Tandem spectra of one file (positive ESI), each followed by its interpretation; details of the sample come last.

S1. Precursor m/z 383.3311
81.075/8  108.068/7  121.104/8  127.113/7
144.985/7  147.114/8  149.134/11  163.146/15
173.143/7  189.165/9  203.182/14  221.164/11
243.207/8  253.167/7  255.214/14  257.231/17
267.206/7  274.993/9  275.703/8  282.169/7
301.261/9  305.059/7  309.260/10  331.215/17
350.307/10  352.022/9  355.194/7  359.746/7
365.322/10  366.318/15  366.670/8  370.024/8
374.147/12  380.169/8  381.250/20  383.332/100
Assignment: Ion formula C27H43O+; adduct and structure open. A better scan would help confirm this. RT 319 s.

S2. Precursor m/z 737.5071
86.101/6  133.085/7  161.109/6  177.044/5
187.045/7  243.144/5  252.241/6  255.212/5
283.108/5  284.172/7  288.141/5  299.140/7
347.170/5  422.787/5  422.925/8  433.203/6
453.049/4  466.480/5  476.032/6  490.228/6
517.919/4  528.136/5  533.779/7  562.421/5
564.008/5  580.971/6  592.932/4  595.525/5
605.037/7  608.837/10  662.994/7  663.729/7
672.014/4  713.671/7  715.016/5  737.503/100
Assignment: Best ion formula, uncertain: C36H74NaO13+. Another ion of the same compound would help confirm this. RT 324 s.

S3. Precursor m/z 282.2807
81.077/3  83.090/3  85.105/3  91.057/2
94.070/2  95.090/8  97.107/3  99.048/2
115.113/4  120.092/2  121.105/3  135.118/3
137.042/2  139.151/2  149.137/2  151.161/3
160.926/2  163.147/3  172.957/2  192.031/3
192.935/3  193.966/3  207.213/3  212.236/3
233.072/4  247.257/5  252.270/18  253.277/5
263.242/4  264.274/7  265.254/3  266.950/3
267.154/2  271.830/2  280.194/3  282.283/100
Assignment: Precursor loses NH3 to 265.254, CH2O to 252.270. Low-mass fragments fit 115.113 C7H15O+. RT 326 s.

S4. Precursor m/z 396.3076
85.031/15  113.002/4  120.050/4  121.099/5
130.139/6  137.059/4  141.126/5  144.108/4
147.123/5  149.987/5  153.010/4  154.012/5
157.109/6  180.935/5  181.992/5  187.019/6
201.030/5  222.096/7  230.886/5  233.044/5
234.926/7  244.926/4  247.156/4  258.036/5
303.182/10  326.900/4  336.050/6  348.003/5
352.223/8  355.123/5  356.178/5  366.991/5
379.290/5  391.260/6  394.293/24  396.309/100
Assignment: Best ion formula, uncertain: C23H42NO4+. A better scan would help confirm this. RT 326 s.

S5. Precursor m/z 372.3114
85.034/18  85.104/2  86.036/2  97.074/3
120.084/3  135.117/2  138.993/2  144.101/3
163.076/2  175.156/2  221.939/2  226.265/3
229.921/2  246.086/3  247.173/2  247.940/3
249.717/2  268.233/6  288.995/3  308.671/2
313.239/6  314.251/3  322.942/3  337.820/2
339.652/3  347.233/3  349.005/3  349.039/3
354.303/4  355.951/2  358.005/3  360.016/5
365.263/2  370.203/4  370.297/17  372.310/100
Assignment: Best ion formula, uncertain: C21H42NO4+. RT 331 s.

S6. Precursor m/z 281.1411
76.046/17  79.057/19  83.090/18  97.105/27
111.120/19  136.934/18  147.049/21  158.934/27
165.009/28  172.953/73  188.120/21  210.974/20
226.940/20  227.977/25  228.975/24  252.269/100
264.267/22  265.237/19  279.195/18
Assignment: Best ion formula, uncertain: C15H21O5+. A better scan would help confirm this. Much of the strong signal is not assigned to this ion. RT 334 s.

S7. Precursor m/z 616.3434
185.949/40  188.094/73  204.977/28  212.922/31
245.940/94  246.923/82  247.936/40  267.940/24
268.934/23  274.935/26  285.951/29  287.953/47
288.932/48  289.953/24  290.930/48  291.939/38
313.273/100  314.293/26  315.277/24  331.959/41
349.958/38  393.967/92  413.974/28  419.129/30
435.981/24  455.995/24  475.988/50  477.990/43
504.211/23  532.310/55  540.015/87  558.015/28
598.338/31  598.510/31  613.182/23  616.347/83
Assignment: Best ion formula, uncertain: C27H55NO12P+. A better scan would help confirm this. Much of the strong signal is not assigned to this ion. RT 339 s.

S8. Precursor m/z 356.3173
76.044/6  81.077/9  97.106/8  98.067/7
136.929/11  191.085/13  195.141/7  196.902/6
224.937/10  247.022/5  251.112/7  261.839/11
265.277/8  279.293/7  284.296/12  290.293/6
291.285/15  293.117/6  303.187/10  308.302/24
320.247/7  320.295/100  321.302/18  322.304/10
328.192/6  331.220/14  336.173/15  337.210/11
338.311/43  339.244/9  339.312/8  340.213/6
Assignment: Likely formula C21H41NO3 ([M+H]+, ion C21H42NO3+). RT 342 s.

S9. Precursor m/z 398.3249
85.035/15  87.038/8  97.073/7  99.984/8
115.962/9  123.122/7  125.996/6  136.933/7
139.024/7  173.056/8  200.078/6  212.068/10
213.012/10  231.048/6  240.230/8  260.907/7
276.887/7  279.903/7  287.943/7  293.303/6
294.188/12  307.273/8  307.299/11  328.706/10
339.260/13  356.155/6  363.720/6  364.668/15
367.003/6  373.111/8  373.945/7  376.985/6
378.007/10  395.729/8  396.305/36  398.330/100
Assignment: Best ion formula, uncertain: C23H44NO4+. A better scan would help confirm this. RT 343 s.

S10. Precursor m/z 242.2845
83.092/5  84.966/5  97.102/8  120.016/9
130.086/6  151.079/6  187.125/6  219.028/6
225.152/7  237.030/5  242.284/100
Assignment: Ion formula C16H36N+; adduct and structure open. RT 350 s.

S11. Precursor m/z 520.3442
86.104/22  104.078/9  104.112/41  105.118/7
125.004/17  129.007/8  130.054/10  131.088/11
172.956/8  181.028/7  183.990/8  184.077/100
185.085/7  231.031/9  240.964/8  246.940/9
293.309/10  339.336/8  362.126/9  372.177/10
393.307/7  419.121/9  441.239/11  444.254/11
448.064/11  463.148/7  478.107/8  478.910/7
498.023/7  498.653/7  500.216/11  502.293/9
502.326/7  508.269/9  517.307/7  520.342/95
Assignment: Ion formula C26H51NO7P+; adduct and structure open. A better scan would help confirm this. RT 350 s.

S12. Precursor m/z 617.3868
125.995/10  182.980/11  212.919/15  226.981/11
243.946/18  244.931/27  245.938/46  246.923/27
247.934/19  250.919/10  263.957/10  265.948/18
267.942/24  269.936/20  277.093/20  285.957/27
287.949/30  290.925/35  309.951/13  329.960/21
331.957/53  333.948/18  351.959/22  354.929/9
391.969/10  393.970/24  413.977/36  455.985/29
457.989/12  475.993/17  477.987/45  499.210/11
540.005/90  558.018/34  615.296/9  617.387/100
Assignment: Best ion formula, uncertain: C30H58NaO11+. The call may need more than this one scan. Much of the strong signal is not assigned to this ion. RT 352 s.

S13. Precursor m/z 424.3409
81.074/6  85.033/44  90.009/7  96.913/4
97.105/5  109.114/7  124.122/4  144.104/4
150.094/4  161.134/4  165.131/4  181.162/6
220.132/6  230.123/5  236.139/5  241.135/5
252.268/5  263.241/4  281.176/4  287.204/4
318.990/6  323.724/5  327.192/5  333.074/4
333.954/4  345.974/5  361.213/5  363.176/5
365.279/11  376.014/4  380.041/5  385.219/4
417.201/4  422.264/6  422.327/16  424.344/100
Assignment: Ion formula C25H46NO4+; adduct and structure open. A better scan would help confirm this. RT 352 s.

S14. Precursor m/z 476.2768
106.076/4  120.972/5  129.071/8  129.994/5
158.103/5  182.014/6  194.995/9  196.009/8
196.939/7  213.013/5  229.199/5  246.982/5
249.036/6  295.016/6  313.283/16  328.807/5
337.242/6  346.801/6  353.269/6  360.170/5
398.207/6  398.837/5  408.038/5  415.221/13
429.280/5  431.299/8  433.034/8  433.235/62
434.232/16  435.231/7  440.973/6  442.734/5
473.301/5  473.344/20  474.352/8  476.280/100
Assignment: Precursor loses C3H6 to 434.232. Low-mass fragments fit 129.071 C10H9+. RT 353 s.

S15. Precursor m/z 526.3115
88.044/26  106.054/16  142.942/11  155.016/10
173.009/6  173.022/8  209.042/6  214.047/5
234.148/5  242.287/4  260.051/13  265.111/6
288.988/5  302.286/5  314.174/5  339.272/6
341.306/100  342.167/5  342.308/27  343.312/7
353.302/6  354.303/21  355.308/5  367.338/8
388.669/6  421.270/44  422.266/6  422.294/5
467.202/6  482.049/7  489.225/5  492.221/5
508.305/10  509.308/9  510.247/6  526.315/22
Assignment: Tentatively the lipid LPS 18:0 (C24H48NO9P, [M+H]+). Confidence 0.66. RT 355 s.
Annotated peaks: 173.009 C6H5O6+; 214.047 C5H13NO6P+; 234.148 C14H20NO2+; 302.286 C21H36N+; 314.174 C12H29NO6P+; 341.306 C21H41O3+ (loss of C3H8NO6P); 342.167 C13H29NO7P+ (loss of C11H20O2); 354.303 C21H40NO3+ (loss of C3H9O6P); 421.270 C21H42O6P+ (loss of C3H7NO3); 422.266 C20H41NO6P+ (loss of C4H8O3); 508.305 C24H47NO8P+ (loss of H2O); 526.315 C24H49NO9P+ (precursor)

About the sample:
Species: Homo sapiens
Instrument: impact
Extract: ethanol-water (9:1)
Time: day 6
Clinical group: healthy
Method: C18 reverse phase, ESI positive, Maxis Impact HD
Material: feces
Title: Malawi Legume Study
Accession: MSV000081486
